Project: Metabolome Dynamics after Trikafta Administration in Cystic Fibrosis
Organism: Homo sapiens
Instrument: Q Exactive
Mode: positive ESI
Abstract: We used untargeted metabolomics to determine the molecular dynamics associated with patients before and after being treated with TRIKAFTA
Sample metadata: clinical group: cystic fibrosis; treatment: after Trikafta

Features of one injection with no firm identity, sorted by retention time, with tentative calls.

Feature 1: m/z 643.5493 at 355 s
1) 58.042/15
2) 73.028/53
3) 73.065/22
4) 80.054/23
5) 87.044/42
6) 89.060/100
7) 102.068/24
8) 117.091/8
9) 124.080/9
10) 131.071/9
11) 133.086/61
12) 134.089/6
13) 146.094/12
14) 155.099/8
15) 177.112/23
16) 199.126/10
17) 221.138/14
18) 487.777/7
Small ions: 133.086 C6H13O3+, 131.071 C6H11O3+, 117.091 C6H13O2+, 89.060 C4H9O2+, 87.044 C4H7O2+, 73.065 C4H9O+, 73.028 C3H5O2+. Often a marker: 133.086 (polyethylene glycol unit), 89.060 (polyethylene glycol unit); isomers are possible.

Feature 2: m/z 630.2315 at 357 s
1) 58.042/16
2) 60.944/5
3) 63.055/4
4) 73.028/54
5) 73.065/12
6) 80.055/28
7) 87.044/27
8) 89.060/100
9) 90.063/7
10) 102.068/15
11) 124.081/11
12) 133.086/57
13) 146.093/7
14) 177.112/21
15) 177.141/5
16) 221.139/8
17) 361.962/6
Small ions: 133.086 C6H13O3+, 89.060 C4H9O2+, 87.044 C4H7O2+, 73.065 C4H9O+, 73.028 C3H5O2+. Often a marker: 133.086 (polyethylene glycol unit), 89.060 (polyethylene glycol unit); isomers are possible.

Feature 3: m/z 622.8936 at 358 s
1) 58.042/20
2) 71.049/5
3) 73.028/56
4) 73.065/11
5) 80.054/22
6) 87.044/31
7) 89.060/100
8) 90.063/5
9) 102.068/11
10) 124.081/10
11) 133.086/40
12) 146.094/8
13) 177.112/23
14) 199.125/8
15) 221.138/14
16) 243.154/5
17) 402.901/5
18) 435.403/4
Small ions: 133.086 C6H13O3+, 89.060 C4H9O2+, 87.044 C4H7O2+, 73.065 C4H9O+, 73.028 C3H5O2+. Often a marker: 133.086 (polyethylene glycol unit), 89.060 (polyethylene glycol unit); isomers are possible.

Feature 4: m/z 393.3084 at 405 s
1) 57.070/4 = C4H9+
2) 71.086/2 = C5H11+
3) 80.043/1
4) 91.899/1
5) 95.085/2 = C7H11+
6) 109.855/1
7) 126.052/24 = C4H9NNaO2+
8) 130.118/1
9) 140.929/1
10) 230.787/1
11) 244.954/2
12) 268.263/16 = C17H34NO+ loss of C4H8NNaO2
13) 280.294/1
14) 290.245/22 = C17H33NNaO+ loss of C4H9NO2
15) 335.303/20 = C19H40N2NaO+ loss of C2H2O2
16) 393.308/100 = precursor
Likely Myristamidopropyl betaine, CCCCCCCCCCCCCC(=O)NCCC[N+](C)(C)CC(=O)[O-] or a close isomer (C21H42N2O3, [M+Na]+). Likely class: Carboxylic acids and derivatives.
Structure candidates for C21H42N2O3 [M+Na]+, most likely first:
73% Myristamidopropyl betaine, CCCCCCCCCCCCCC(=O)NCCC[N+](C)(C)CC(=O)[O-]
27% other

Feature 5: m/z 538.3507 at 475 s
1) 60.081/7 = C3H10N+
2) 71.073/2
3) 86.096/34 = C5H12N+
4) 104.107/2
5) 125.000/22 = C2H6O4P+
6) 184.073/100 = C5H15NO4P+
7) 538.351/6 = precursor
C26H53NO8P+; most likely C26H52NO8P as [M+H]+. No structure assigned.

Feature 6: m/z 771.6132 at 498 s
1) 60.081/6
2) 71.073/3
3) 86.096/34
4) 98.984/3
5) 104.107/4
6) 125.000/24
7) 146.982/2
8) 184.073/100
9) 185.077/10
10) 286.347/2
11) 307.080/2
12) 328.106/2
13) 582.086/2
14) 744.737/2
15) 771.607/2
Small ions: 86.096 C5H12N+, 60.081 C3H10N+.
